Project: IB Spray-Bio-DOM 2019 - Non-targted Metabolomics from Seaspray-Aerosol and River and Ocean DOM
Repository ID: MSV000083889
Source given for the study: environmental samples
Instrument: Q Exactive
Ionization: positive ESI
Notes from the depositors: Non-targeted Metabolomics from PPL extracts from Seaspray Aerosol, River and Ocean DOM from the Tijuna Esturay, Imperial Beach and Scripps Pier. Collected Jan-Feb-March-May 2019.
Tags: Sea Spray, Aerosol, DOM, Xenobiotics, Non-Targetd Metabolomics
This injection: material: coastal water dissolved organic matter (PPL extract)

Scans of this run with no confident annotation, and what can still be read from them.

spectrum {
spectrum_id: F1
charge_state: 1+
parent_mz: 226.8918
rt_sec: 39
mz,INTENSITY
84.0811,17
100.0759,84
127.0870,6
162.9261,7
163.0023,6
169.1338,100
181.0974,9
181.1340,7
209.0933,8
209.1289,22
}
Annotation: Formula: undetermined. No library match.

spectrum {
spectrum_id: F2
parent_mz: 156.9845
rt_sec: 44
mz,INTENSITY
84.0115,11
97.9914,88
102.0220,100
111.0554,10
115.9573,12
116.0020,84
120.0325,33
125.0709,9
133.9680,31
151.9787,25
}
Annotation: Formula: undetermined. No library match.

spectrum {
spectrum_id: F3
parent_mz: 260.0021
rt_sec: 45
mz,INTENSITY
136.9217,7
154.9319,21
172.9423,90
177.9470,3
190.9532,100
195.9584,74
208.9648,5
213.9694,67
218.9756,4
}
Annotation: Likely inorganic or metal-containing ion.

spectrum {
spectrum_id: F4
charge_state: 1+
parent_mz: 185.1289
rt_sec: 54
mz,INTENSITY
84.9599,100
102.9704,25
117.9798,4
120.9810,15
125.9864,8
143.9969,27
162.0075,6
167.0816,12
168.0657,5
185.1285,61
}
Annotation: Tentative composition C9H17N2O2+. Another ion of the same compound would help confirm this. Some main peaks are unassigned, so the spectrum may be mixed.

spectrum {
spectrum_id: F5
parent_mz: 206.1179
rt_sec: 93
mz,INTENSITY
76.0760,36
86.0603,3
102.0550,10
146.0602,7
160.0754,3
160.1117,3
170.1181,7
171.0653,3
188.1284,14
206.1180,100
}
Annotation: Tentative composition C12H16NO2+.
Peaks:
206.1180 C12H16NO2+ (precursor)
160.1117 C11H14N+ loss of CH2O2
160.0754 C10H10NO+ loss of C2H6O
146.0602 C9H8NO+ loss of C3H8O
102.0550 C4H8NO2+
86.0603 C4H8NO+
76.0760 C3H10NO+

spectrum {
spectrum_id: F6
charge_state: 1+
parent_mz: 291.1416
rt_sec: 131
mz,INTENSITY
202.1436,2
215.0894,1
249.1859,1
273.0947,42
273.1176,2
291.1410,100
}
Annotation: Composition C11H24NaO7+; not identified further. Another ion of the same compound would help confirm this.

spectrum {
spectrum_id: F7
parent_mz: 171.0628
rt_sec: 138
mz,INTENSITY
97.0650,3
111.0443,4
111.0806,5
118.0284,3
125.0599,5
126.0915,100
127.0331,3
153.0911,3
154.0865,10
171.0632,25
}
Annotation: Tentative composition C6H12NaO4+. A better scan would help confirm this. Some main peaks are unassigned, so the spectrum may be mixed.

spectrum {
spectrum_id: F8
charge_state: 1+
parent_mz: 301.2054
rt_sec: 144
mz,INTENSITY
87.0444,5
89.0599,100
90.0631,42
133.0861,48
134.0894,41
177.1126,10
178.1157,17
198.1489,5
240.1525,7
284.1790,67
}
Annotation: Tentative composition C12H30NO7+. What was isolated is the M+1 isotope of that ion.

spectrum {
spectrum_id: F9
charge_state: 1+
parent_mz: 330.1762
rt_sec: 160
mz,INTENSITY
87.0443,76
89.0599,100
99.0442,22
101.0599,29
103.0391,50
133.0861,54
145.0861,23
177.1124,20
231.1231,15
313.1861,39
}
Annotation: Likely formula C12H24O9 ([M+NH4]+, ion C12H28NO9+).
Peaks:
231.1231 C11H19O5+ loss of CH9NO4
177.1124 C8H17O4+
145.0861 C7H13O3+
103.0391 C4H7O3+
101.0599 C5H9O2+
99.0442 C5H7O2+
89.0599 C4H9O2+
87.0443 C4H7O2+

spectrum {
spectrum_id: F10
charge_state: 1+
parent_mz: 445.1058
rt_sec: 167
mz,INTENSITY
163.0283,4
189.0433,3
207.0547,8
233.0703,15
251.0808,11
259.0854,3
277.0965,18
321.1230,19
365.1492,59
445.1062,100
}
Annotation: Neutral losses: SO3 to 365.1492. Formula: undetermined. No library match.

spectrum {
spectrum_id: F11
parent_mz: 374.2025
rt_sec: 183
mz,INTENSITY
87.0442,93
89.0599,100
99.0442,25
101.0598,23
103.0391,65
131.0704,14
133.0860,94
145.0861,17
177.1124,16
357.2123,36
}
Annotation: Tentative composition C14H32NO10+.
Peaks:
177.1124 C8H17O4+
145.0861 C7H13O3+
131.0704 C6H11O3+
103.0391 C4H7O3+
101.0598 C5H9O2+
99.0442 C5H7O2+
89.0599 C4H9O2+
87.0442 C4H7O2+

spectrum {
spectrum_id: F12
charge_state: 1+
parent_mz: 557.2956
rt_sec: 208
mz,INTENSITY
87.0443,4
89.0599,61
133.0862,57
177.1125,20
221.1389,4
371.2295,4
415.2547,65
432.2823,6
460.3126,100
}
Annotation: Low-mass fragments fit 89.0599 C4H9O2+. Possible markers: 89.0599 (polyethylene glycol unit). Formula: undetermined. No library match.

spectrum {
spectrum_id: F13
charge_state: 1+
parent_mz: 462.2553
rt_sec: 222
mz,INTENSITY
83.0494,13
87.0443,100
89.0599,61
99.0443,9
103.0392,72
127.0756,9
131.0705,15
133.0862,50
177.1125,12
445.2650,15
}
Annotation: Tentative composition C18H40NO12+. Another ion of the same compound would help confirm this.
Peaks:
177.1125 C8H17O4+
131.0705 C6H11O3+
127.0756 C7H11O2+
103.0392 C4H7O3+
99.0443 C5H7O2+
89.0599 C4H9O2+
87.0443 C4H7O2+
83.0494 C5H7O+

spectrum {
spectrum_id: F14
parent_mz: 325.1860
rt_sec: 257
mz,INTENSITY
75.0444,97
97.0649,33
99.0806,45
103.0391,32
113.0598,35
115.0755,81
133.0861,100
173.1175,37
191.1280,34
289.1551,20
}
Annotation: Likely formula C14H28O8 ([M+H]+, ion C14H29O8+).
Peaks:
191.1280 C9H19O4+
173.1175 C9H17O3+
115.0755 C6H11O2+
113.0598 C6H9O2+
103.0391 C4H7O3+
99.0806 C6H11O+
97.0649 C6H9O+
75.0444 C3H7O2+

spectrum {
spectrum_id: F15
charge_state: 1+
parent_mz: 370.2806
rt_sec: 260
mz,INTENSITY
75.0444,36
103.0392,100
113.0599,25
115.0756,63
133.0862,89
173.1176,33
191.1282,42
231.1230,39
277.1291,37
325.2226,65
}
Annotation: Likely formula C17H36O7 ([M+NH4]+, ion C17H40NO7+).
Peaks:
325.2226 C15H33O7+ loss of C2H7N
191.1282 C9H19O4+
173.1176 C9H17O3+
115.0756 C6H11O2+
113.0599 C6H9O2+
103.0392 C4H7O3+
75.0444 C3H7O2+

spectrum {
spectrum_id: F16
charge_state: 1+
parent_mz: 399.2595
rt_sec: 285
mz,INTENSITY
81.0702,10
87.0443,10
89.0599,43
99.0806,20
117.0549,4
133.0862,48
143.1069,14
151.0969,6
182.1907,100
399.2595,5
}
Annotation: Composition C18H39O9+; not identified further. Another ion of the same compound would help confirm this.
Peaks:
399.2595 C18H39O9+ (precursor)
151.0969 C6H15O4+
143.1069 C8H15O2+
117.0549 C5H9O3+
99.0806 C6H11O+
89.0599 C4H9O2+
87.0443 C4H7O2+
81.0702 C6H9+

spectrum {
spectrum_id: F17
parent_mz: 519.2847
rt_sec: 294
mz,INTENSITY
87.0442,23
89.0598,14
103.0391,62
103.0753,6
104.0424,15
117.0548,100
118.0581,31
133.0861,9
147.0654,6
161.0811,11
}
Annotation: [M+NH4]+ of C21H40O13; best candidate, uncertain: COC(=O)COCCOCCOCCOCCOCCOCCOCCOCCOCC(=O)O. Likely class: Carboxylic acids and derivatives. What was isolated is the M+1 isotope of that ion.

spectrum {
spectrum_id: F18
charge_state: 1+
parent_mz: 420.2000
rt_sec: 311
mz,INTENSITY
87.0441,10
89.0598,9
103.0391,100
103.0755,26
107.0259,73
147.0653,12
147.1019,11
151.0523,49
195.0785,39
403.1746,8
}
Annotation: Low-mass fragments fit 147.1019 C7H15O3+, 147.0653 C6H11O4+, 103.0755 C5H11O2+, 103.0391 C4H7O3+, 89.0598 C4H9O2+, 87.0441 C4H7O2+. Candidate ion formulas, none certain: C15H35NO10P+ (score 0.20, explains 94%). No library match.

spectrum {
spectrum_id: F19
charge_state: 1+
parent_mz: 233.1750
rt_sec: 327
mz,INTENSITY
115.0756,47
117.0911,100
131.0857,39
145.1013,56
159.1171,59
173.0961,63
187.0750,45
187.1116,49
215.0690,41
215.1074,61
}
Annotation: Composition C12H25O4+; not identified further. Another ion of the same compound would help confirm this.

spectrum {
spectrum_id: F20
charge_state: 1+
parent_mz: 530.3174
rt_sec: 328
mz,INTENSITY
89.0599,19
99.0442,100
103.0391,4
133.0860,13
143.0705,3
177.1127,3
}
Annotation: [M+NH4]+ of C23H44O12; best candidate, uncertain: C=CC(=O)OCCOCCOCCOCCOCCOCCOCCOCCOCCOCCO. Likely class: Carboxylic acids and derivatives.
Candidates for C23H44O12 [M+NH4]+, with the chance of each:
C=CC(=O)OCCOCCOCCOCCOCCOCCOCCOCCOCCOCCO (0.64)
other (0.36)
Peaks:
99.0442 C5H7O2+
89.0599 C4H9O2+

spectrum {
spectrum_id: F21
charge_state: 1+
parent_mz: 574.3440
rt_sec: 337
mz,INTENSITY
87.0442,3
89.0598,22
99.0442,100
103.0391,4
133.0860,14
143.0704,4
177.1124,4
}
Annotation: Likely C=CC(=O)OCCOCCOCCOCCOCCOCCOCCOCCOCCOCCOCCO (C25H48O13, [M+NH4]+). Likely class: Carboxylic acids and derivatives.
Candidates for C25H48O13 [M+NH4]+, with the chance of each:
C=CC(=O)OCCOCCOCCOCCOCCOCCOCCOCCOCCOCCOCCO (0.74)
other (0.26)
Peaks:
99.0442 C5H7O2+
89.0598 C4H9O2+

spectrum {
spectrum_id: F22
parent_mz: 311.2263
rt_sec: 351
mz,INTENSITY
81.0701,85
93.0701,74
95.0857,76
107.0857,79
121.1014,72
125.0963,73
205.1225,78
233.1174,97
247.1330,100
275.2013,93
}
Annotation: Likely formula C14H28O6 ([M+NH4]+, ion C14H32NO6+). What was isolated is the M+1 isotope of that ion.

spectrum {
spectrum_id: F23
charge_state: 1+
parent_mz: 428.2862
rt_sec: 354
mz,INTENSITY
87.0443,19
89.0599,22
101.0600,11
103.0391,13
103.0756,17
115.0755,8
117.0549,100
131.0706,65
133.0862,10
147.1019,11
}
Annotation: Likely formula C19H38O9 ([M+NH4]+, ion C19H42NO9+).
Candidates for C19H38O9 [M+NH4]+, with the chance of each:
COC(=O)CCOCCOCCOCCOCCOCCOCCOC(C)C (0.18)
CCOCCOCCOCCOCCOCCOCCOCCC(=O)OCC (0.14)
other (0.68)
Peaks:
147.1019 C7H15O3+
131.0706 C6H11O3+
117.0549 C5H9O3+
115.0755 C6H11O2+
103.0756 C5H11O2+
103.0391 C4H7O3+
101.0600 C5H9O2+
89.0599 C4H9O2+
87.0443 C4H7O2+

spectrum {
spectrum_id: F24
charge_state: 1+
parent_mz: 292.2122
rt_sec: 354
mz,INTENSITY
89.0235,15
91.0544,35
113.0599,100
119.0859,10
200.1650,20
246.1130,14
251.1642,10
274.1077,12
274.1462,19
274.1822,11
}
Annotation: Tentative composition C14H30NO5+.
Peaks:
200.1650 C11H22NO2+ loss of C3H8O3
119.0859 C9H11+
113.0599 C6H9O2+
91.0544 C7H7+
89.0235 C3H5O3+

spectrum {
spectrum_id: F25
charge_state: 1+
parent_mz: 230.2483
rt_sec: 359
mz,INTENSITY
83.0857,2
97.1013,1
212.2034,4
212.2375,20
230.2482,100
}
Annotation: Likely formula C14H31NO ([M+H]+, ion C14H32NO+).
Candidates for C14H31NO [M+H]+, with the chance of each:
12-(dimethylamino)dodecan-6-ol, CCCCCC(O)CCCCCCN(C)C (0.09)
other (0.91)
Peaks:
230.2482 C14H32NO+ (precursor)
212.2375 C14H30N+ loss of H2O
97.1013 C7H13+
83.0857 C6H11+

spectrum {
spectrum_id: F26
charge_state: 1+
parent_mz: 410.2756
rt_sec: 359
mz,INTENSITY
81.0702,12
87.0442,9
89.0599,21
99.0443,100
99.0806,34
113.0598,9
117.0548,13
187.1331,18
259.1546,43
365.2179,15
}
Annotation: Tentative composition C19H40NO8+.
Peaks:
365.2179 C17H33O8+ loss of C2H7N
187.1331 C10H19O3+
117.0548 C5H9O3+
113.0598 C6H9O2+
99.0806 C6H11O+
99.0443 C5H7O2+
89.0599 C4H9O2+
87.0442 C4H7O2+
81.0702 C6H9+

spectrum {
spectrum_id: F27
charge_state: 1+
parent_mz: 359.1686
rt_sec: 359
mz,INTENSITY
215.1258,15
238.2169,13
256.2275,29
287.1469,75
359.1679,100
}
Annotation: Likely formula C15H28O8 ([M+Na]+, ion C15H28NaO8+). Likely class: Carboxylic acids and derivatives. A better scan would help confirm this.
Candidates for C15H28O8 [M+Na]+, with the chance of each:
C=COCCOCCOCCOCCOCCOCCC(=O)O (0.10)
other (0.90)
Peaks:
359.1679 C15H28NaO8+ (precursor)
287.1469 C12H24NaO6+ loss of C3H4O2
215.1258 C9H20NaO4+

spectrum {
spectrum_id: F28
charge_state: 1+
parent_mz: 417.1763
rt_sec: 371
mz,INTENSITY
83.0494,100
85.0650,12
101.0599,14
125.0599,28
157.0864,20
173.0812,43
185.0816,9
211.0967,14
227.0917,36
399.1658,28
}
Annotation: [M+H]+ of C19H28O10; best candidate, uncertain: C=CC(=O)OCC(CO)(CO)COCC(CO)(COC(=O)C=C)COC(=O)C=C.
Candidates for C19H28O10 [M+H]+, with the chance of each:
C=CC(=O)OCC(CO)(CO)COCC(CO)(COC(=O)C=C)COC(=O)C=C (0.68)
C=CC(=O)OCC(CO)(COC(=O)C=C)COC(=O)C=CC(CO)(CO)CCO (0.03)
other (0.29)
Peaks:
399.1658 C19H27O9+ loss of H2O
227.0917 C11H15O5+
211.0967 C11H15O4+
185.0816 C9H13O4+
173.0812 C8H13O4+
157.0864 C8H13O3+
125.0599 C7H9O2+
101.0599 C5H9O2+
85.0650 C5H9O+
83.0494 C5H7O+

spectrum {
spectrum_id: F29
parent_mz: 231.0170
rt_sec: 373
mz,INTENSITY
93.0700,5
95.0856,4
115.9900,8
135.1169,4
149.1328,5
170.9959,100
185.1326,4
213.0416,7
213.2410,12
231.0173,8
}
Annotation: Tentative composition C8H8ClN2O4+.
Peaks:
231.0173 C8H8ClN2O4+ (precursor)
170.9959 C6H4ClN2O2+ loss of C2H4O2
115.9900 C4H3ClNO+

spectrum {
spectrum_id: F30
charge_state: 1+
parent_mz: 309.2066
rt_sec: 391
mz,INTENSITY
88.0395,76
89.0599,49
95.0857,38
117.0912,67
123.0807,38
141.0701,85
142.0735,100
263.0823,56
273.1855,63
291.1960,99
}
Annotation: Tentative composition C18H29O4+.
Peaks:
291.1960 C18H27O3+ loss of H2O
273.1855 C18H25O2+ loss of 2 H2O
141.0701 C11H9+
123.0807 C8H11O+
117.0912 C6H13O2+
95.0857 C7H11+
